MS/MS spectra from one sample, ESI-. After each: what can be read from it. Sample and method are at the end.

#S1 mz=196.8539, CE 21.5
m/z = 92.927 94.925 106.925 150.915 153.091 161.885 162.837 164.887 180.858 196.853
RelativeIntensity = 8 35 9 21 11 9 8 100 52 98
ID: Likely inorganic or metal-containing ion. The spectrum may be mixed. Observed at 25.8 min.

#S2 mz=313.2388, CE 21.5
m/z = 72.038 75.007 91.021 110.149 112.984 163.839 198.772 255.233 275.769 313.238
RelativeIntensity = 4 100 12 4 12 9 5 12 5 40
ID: C18H33O4-; most likely C18H34O4 as [M-H]-. No structure assigned. Some main peaks are unassigned, so the spectrum may be mixed. Observed at 25.8 min.

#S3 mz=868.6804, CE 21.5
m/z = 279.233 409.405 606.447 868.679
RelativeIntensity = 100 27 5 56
assignment = [C18H31O2-] [C27H53O2-] - [C50H95NO8P- precursor]
ID: Ion formula probably C50H95NO8P-. Observed at 25.7 min.

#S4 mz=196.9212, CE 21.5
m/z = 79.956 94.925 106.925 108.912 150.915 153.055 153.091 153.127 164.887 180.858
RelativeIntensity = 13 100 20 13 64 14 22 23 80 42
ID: Likely inorganic or metal-containing ion. The spectrum may be mixed. Observed at 25.6 min.

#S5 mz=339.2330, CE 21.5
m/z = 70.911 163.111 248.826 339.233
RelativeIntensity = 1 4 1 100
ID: Ion formula C23H31O2-; adduct and structure open. Observed at 26.1 min.

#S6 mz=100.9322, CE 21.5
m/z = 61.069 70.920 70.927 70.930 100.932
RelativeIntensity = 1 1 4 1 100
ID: Likely inorganic or metal-containing ion. Observed at 26.1 min.

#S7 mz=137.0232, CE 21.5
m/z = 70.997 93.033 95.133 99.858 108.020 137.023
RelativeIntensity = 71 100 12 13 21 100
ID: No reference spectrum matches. No confident formula. Neutral losses: CO2 to 93.033. The spectrum may be mixed. Observed at 26.2 min.

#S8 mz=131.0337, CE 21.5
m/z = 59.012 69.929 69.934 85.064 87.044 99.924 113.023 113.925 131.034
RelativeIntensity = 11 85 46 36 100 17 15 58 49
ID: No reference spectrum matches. No confident formula. Neutral losses: CO2 to 87.044. The spectrum may be mixed. Observed at 26.1 min.

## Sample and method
Organism or sample type: Solanum lycopersicum
Instrument: Thermo Q Exactive Plus Orbitrap
Study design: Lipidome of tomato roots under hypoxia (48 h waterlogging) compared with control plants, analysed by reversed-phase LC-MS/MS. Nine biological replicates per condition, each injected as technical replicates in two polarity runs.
Treatment: hypoxia (48 h waterlogging)
Extract: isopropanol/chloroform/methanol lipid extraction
Material: roots
Method: C30 reversed phase, negative mode
Strain: Moneymaker
Data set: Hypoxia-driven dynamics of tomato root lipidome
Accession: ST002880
